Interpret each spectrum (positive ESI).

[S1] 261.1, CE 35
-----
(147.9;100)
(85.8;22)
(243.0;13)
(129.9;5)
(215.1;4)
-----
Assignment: Best ion formula, uncertain: C11H21N2O5+. This spectrum alone may not be enough to confirm it. Observed at 1527 s.

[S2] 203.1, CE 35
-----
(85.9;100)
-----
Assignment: Best ion formula, uncertain: C9H19N2O3+. This spectrum alone may not be enough to confirm it. Observed at 1543 s.

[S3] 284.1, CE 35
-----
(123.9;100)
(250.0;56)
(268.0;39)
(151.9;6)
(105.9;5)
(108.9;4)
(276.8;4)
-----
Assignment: Best ion formula, uncertain: C10H14N5O5+. This spectrum alone may not be enough to confirm it. Observed at 1548 s.

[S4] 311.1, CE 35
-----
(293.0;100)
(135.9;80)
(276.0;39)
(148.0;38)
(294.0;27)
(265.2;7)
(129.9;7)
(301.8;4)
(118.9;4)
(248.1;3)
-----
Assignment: Best ion formula, uncertain: C14H19N2O6+. This spectrum alone may not be enough to confirm it. Observed at 1527 s.

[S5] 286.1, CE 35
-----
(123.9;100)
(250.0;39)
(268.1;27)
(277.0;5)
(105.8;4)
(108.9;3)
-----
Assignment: Best ion formula, uncertain: C12H16NO7+. This spectrum alone may not be enough to confirm it. Observed at 1543 s.

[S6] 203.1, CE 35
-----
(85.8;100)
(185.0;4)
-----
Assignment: Best ion formula, uncertain: C9H19N2O3+. This spectrum alone may not be enough to confirm it. Observed at 1510 s.

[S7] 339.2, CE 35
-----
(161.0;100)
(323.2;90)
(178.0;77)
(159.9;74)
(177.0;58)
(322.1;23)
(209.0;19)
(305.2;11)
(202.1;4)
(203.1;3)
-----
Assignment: Best ion formula, uncertain: C16H23N2O6+. This spectrum alone may not be enough to confirm it. Observed at 1493 s.

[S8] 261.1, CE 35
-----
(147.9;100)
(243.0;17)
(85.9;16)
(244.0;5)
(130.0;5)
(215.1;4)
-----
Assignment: Best ion formula, uncertain: C11H21N2O5+. This spectrum alone may not be enough to confirm it. Observed at 1567 s.

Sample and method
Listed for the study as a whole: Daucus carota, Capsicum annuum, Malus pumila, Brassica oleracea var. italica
Mass spectrometer: LTQ-FT (Thermo Fisher Scientific)
Run details: isolate: KDRI2022_SE62_KP009; organism: Capsicum annuum; tissue: fruit
Dataset: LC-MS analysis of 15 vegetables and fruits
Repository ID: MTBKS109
